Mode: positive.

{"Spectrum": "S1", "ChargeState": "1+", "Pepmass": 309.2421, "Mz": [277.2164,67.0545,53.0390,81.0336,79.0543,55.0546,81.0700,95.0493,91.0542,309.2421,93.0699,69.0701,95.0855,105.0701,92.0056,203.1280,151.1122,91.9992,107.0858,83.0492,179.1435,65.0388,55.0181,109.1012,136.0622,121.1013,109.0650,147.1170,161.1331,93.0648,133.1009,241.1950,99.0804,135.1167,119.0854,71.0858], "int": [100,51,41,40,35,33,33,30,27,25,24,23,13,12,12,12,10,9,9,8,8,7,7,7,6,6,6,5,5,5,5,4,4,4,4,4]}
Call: A weak lead: FA 18:3;O methyl ester, C19H32O3, [M+H]+. It comes off at 53 s. CE 53.
Peak assignments: 53.0390 C4H5+; 55.0181 C3H3O+; 55.0546 C4H7+; 65.0388 C5H5+; 67.0545 C5H7+; 69.0701 C5H9+; 71.0858 C5H11+; 79.0543 C6H7+; 81.0336 C5H5O+; 81.0700 C6H9+; 83.0492 C5H7O+; 91.0542 C7H7+; 93.0699 C7H9+; 95.0493 C6H7O+; 95.0855 C7H11+; 99.0804 C6H11O+; 105.0701 C8H9+; 107.0858 C8H11+; 109.0650 C7H9O+; 109.1012 C8H13+; 119.0854 C9H11+; 121.1013 C9H13+; 133.1009 C10H13+; 135.1167 C10H15+; 147.1170 C11H15+; 151.1122 C10H15O+; 161.1331 C12H17+; 179.1435 C12H19O+; 241.1950 C18H25+; 277.2164 C18H29O2+; 309.2421 C19H33O3+ (precursor)

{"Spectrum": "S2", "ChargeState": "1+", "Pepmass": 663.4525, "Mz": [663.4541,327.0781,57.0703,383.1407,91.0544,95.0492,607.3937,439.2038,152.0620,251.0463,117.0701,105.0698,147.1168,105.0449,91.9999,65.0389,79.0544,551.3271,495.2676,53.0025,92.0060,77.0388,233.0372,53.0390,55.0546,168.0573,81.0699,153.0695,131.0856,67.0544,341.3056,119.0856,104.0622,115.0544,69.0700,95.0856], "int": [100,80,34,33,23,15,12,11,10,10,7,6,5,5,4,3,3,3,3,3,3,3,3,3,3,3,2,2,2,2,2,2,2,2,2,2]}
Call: Likely formula C42H63O4P ([M+H]+, ion C42H64O4P+). Class: Organic phosphoric acids and derivatives. It comes off at 53 s. CE 53.
Possible structures for C42H63O4P [M+H]+ (probability): Tris(2,4-di-tert-butylphenyl)phosphate, CC(C)(C)c1ccc(OP(=O)(Oc2ccc(C(C)(C)C)cc2C(C)(C)C)Oc2ccc(C(C)(C)C)cc2C(C)(C)C)c(C(C)(C)C)c1 24%; tris(3,4-ditert-butylphenyl) phosphate, CC(C)(C)c1ccc(OP(=O)(Oc2ccc(C(C)(C)C)c(C(C)(C)C)c2)Oc2ccc(C(C)(C)C)c(C(C)(C)C)c2)cc1C(C)(C)C 4%; tris[4-(2,4,4-trimethylpentan-2-yl)phenyl] phosphate, CC(C)(C)CC(C)(C)c1ccc(OP(=O)(Oc2ccc(C(C)(C)CC(C)(C)C)cc2)Oc2ccc(C(C)(C)CC(C)(C)C)cc2)cc1 4%; tris[2-(2,4,4-trimethylpentan-2-yl)phenyl] phosphate, CC(C)(C)CC(C)(C)c1ccccc1OP(=O)(Oc1ccccc1C(C)(C)CC(C)(C)C)Oc1ccccc1C(C)(C)CC(C)(C)C 3%; something else 65%
Peak assignments: 57.0703 C4H9+; 65.0389 C5H5+; 91.0544 C7H7+; 95.0492 C6H7O+; 105.0698 C8H9+; 117.0701 C9H9+; 147.1168 C11H15+; 152.0620 C12H8+•; 251.0463 C12H12O4P+; 327.0781 C18H16O4P+; 383.1407 C22H24O4P+; 439.2038 C26H32O4P+; 663.4541 C42H64O4P+ (precursor)

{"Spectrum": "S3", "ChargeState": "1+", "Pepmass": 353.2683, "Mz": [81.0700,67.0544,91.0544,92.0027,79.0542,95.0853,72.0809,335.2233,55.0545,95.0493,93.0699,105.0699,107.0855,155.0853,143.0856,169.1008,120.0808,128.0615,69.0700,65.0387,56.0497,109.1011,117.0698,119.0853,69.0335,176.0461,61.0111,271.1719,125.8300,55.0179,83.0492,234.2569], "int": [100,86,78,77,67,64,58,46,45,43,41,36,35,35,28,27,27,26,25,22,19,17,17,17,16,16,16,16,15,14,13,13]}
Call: By mass alone: 143.0856 C11H11+, 120.0808 C8H10N+, 119.0853 C9H11+, 117.0698 C9H9+, 109.1011 C8H13+, 107.0855 C8H11+, 105.0699 C8H9+, 95.0853 C7H11+, 95.0493 C6H7O+, 93.0699 C7H9+, 91.0544 C7H7+, 83.0492 C5H7O+, 81.0700 C6H9+, 79.0542 C6H7+, 72.0809 C4H10N+, 69.0700 C5H9+, 69.0335 C4H5O+, 67.0544 C5H7+, 65.0387 C5H5+, 56.0497 C3H6N+, 55.0545 C4H7+, 55.0179 C3H3O+. Often a marker: 120.0808 (phenylalanine immonium), 91.0544 (benzyl or tropylium); isomers are possible. Formula: undetermined. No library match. The spectrum may be mixed. It comes off at 59 s. CE 53.

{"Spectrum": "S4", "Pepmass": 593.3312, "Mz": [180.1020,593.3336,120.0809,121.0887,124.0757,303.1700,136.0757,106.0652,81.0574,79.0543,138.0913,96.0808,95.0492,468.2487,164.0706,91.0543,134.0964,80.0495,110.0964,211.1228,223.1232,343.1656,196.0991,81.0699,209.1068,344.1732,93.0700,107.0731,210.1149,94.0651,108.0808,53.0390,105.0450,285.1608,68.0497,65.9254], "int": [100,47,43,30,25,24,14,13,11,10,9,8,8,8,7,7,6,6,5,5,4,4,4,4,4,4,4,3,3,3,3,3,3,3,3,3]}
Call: [M+H]+ of C33H44N4O6; best candidate, uncertain: Urobilinogen, CCC1=C(C)C(Cc2[nH]c(Cc3[nH]c(CC4NC(=O)C(C)=C4CC)c(C)c3CCC(=O)O)c(CCC(=O)O)c2C)NC1=O. It comes off at 60 s. CE 53.
Possible structures for C33H44N4O6 [M+H]+ (probability): Urobilinogen, CCC1=C(C)C(Cc2[nH]c(Cc3[nH]c(CC4NC(=O)C(C)=C4CC)c(C)c3CCC(=O)O)c(CCC(=O)O)c2C)NC1=O 52%; CCC1=C(C)C(Cc2[nH]c(Cc3[nH]c(CC4NC(=O)C(CC)=C4C)c(C)c3CCC(=O)O)c(CCC(=O)O)c2C)NC1=O 7%; something else 41%
Peak assignments: 79.0543 C6H7+; 80.0495 C5H6N+; 81.0699 C6H9+; 91.0543 C7H7+; 95.0492 C6H7O+; 96.0808 C6H10N+; 106.0652 C7H8N+; 110.0964 C7H12N+; 120.0809 C8H10N+; 121.0887 C8H11N+•; 124.0757 C7H10NO+; 134.0964 C9H12N+; 136.0757 C8H10NO+; 138.0913 C8H12NO+; 164.0706 C9H10NO2+; 180.1020 C10H14NO2+; 211.1228 C14H15N2+; 223.1232 C15H15N2+; 303.1700 C17H23N2O3+; 343.1656 C19H23N2O4+; 468.2487 C26H34N3O5+; 593.3336 C33H45N4O6+ (precursor)

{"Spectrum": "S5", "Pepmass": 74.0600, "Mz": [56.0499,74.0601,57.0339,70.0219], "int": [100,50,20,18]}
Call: The ion is C3H8NO+. It comes off at 63 s. CE 53.
Possible structures for C3H7NO [M+H]+ (probability): N-Methylacetamide, CNC(C)=O 30%; 3-methylaziridin-2-ol, CC1NC1O 11%; Acetone oxime, CC(C)=NO 10%; something else 49%
Peak assignments: 56.0499 C3H6N+; 57.0339 C3H5O+; 74.0601 C3H8NO+ (precursor)

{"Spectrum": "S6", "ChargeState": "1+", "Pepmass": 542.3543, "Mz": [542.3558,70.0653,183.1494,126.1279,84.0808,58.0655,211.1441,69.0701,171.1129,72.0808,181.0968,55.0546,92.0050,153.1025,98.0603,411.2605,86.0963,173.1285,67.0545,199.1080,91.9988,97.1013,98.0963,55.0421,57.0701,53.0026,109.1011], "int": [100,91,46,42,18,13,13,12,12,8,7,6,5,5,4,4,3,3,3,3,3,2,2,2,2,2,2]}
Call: Likely formula C26H47N5O7 ([M+H]+, ion C26H48N5O7+). It comes off at 66 s. CE 53.
Peak assignments: 55.0546 C4H7+; 58.0655 C3H8N+; 69.0701 C5H9+; 70.0653 C4H8N+; 72.0808 C4H10N+; 84.0808 C5H10N+; 98.0603 C5H8NO+; 126.1279 C8H16N+; 153.1025 C8H13N2O+; 171.1129 C8H15N2O2+; 181.0968 C9H13N2O2+; 183.1494 C10H19N2O+; 211.1441 C11H19N2O2+; 411.2605 C20H35N4O5+; 542.3558 C26H48N5O7+ (precursor)

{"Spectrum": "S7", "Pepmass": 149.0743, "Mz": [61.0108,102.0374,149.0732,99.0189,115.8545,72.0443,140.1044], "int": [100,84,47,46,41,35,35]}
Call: Tentative composition C5H13N2OS+. It comes off at 67 s. CE 53.
Possible structures for C5H12N2OS [M+H]+ (probability): methioninamide, CSCCC(N)C(N)=O 22%; 3-amino-N-(2-sulfanylethyl)propanamide, NCCC(=O)NCCS 9%; 2-(methylamino)-3-methylsulfanylpropanamide, CNC(CSC)C(N)=O 3%; something else 66%
Peak assignments: 61.0108 C2H5S+; 72.0443 C3H6NO+; 102.0374 C4H8NS+; 149.0732 C5H13N2OS+ (precursor)

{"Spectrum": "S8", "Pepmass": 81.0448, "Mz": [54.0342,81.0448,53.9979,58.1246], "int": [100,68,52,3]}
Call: Likely formula C4H4N2 ([M+H]+, ion C4H5N2+). It comes off at 69 s. CE 53.
Possible structures for C4H4N2 [M+H]+ (probability): Pyrimidine, c1cncnc1 29%; Pyridazine, c1ccnnc1 7%; Pyrazine, c1cnccn1 7%; something else 57%
Peak assignments: 54.0342 C3H4N+; 81.0448 C4H5N2+ (precursor)

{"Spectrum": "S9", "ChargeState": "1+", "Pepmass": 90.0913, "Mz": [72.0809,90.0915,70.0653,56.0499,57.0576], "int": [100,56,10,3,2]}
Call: [M+H]+ of C4H11NO, probably Dimethylethanolamine, CN(C)CCO. Class: Organonitrogen compounds. It comes off at 70 s. CE 53.
Possible structures for C4H11NO [M+H]+ (probability): Dimethylethanolamine, CN(C)CCO 77%; something else 23%
Peak assignments: 72.0809 C4H10N+; 90.0915 C4H12NO+ (precursor)

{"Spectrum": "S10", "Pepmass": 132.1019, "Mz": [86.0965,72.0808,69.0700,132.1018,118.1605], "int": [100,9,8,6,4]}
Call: [M+H]+ of C6H13NO2; a weak lead is Leucine, CC(C)CC(N)C(=O)O or something close to it. Class: Carboxylic acids and derivatives. It comes off at 70 s. CE 53.
Possible structures for C6H13NO2 [M+H]+ (probability): Leucine, CC(C)CC(N)C(=O)O 28%; Isoleucine, CCC(C)C(N)C(=O)O 9%; something else 63%
Peak assignments: 69.0700 C5H9+; 72.0808 C4H10N+; 86.0965 C5H12N+; 132.1018 C6H14NO2+ (precursor)

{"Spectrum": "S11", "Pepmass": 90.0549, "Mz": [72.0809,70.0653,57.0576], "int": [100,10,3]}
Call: The ion is C3H8NO2+. Some main peaks are unassigned, so the spectrum may be mixed. The spectrum may be mixed. It comes off at 70 s. CE 53.

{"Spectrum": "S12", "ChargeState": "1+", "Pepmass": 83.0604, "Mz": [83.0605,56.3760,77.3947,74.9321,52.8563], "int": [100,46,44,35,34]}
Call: The ion is C4H7N2+. This scan alone may not settle the call. Some main peaks are unassigned, so the spectrum may be mixed. It comes off at 73 s. CE 53.

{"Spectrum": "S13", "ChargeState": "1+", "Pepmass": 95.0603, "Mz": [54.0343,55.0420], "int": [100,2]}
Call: The ion is C5H7N2+. It comes off at 73 s. CE 53.
Peak assignments: 54.0343 C3H4N+

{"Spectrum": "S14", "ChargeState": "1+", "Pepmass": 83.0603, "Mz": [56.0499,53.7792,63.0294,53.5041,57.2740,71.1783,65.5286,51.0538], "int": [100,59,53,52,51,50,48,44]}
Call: Likely formula C4H6N2 ([M+H]+, ion C4H7N2+). Some main peaks are unassigned, so the spectrum may be mixed. It comes off at 73 s. CE 53.

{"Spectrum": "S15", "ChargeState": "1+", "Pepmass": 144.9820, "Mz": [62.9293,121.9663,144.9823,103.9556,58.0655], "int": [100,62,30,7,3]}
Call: Likely inorganic or metal-containing ion. It comes off at 73 s. CE 53.

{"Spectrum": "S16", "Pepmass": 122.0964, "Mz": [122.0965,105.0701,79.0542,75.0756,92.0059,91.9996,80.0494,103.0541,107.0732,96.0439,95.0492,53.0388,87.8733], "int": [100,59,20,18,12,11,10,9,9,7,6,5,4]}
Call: [M+H]+ of C8H11N; a weak lead is Phenethylamine, NCCc1ccccc1 or something close to it. It comes off at 76 s. CE 53.
Possible structures for C8H11N [M+H]+ (probability): Phenethylamine, NCCc1ccccc1 28%; Phenylethylamine, CC(N)c1ccccc1 3%; something else 69%
Peak assignments: 53.0388 C4H5+; 79.0542 C6H7+; 80.0494 C5H6N+; 105.0701 C8H9+; 122.0965 C8H12N+ (precursor)

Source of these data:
Instrument: Thermo Q Exactive Orbitrap
This injection: run type: pooled QC; material: Duodenum; chromatography: HILIC; Merck SeQuant ZIC-HILIC (150 x 2.1 mm, 5 µm); sample source: Quality Control
Dataset: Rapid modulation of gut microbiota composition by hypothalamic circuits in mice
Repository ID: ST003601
